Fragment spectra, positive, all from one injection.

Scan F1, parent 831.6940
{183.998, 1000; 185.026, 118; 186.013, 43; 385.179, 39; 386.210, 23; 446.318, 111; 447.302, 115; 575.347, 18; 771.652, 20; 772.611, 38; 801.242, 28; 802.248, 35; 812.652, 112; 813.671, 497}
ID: Best ion formula, uncertain: C47H96N2O7P+. A better scan would help confirm this. Much of the strong signal is not assigned to this ion. Elutes at 1351 s.

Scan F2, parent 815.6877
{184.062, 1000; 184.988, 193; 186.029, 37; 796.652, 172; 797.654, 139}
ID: Best ion formula, uncertain: C47H94N2O6P+. The selected precursor is its M+2 isotope peak. Elutes at 1376 s.

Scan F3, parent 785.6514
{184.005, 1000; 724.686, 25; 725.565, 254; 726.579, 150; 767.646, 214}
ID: Best ion formula, uncertain: C45H90N2O6P+. A better scan would help confirm this. Elutes at 1343 s.

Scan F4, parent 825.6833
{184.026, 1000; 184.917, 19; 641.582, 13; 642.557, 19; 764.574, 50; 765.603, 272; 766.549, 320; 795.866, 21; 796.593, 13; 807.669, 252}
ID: Composition C48H94N2O6P+; not identified further. A better scan would help confirm this. Elutes at 1356 s.

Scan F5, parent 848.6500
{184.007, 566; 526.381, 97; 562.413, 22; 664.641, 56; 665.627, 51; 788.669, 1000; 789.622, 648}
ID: Likely formula C50H90NO7P ([M+H]+, ion C50H91NO7P+). A better scan would help confirm this. Estimated probability 0.75. Elutes at 1354 s.

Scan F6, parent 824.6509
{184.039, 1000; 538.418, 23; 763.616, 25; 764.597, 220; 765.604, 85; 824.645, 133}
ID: Likely formula C48H90NO7P ([M+H]+, ion C48H91NO7P+). A better scan would help confirm this. Estimated probability 0.85. Elutes at 1365 s.

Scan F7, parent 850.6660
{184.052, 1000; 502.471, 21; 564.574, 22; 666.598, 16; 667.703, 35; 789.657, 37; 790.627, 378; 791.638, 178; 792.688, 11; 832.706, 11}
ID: Likely the lipid PC O-42:5 (C50H92NO7P, [M+H]+). A better scan would help confirm this. Estimated probability 0.75. Elutes at 1371 s.

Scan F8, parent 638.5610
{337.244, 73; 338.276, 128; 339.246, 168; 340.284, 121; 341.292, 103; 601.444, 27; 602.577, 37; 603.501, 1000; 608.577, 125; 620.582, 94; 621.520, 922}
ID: Best ion formula, uncertain: C39H74NO5+. The selected precursor is its M+2 isotope peak. Elutes at 1344 s.

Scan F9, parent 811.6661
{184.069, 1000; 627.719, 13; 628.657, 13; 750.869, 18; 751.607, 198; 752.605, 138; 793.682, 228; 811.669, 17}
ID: Best ion formula, uncertain: C47H92N2O6P+. Elutes at 1337 s.

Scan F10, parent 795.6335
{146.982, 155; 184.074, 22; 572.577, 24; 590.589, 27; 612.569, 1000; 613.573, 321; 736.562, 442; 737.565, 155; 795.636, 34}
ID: Likely formula C44H89N2O6P ([M+Na]+, ion C44H89N2NaO6P+). Likely class: Sphingolipids. Estimated probability 0.78. Elutes at 1350 s.

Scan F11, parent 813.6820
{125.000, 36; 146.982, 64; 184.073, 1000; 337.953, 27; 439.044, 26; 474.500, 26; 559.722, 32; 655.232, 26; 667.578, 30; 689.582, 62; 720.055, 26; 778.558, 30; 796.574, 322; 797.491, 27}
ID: Likely formula C47H93N2O6P ([M+H]+, ion C47H94N2O6P+). A better scan would help confirm this. Estimated probability 0.89. Elutes at 1365 s.

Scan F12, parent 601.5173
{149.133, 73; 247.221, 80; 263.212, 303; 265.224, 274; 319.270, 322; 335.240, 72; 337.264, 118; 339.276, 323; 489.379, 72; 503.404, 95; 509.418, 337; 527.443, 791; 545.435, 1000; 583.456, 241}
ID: Best ion formula, uncertain: C39H69O4+. A better scan would help confirm this. Much of the strong signal is not assigned to this ion. Elutes at 1337 s.

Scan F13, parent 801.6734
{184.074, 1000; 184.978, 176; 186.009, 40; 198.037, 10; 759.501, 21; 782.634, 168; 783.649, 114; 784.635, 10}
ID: Best ion formula, uncertain: C46H92N2O6P+. The selected precursor is its M+2 isotope peak. Elutes at 1357 s.

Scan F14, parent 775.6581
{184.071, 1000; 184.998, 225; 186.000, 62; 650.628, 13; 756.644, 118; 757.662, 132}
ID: Best ion formula, uncertain: C44H90N2O6P+. The selected precursor is its M+2 isotope peak. Elutes at 1348 s.

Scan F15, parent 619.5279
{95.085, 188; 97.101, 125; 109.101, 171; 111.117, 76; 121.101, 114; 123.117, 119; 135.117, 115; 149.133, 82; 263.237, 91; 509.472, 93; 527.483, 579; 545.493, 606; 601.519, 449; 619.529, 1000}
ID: Peaks explained: 601.519 C39H69O4+, 545.493 C36H65O3+, 527.483 C36H63O2+. Best ion formula, uncertain: C39H71O5+. Elutes at 1339 s.

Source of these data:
Organism or sample type: Homo sapiens
Method: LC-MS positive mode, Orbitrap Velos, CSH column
Material: plasma
Extract: modified Folch chloroform/methanol
Data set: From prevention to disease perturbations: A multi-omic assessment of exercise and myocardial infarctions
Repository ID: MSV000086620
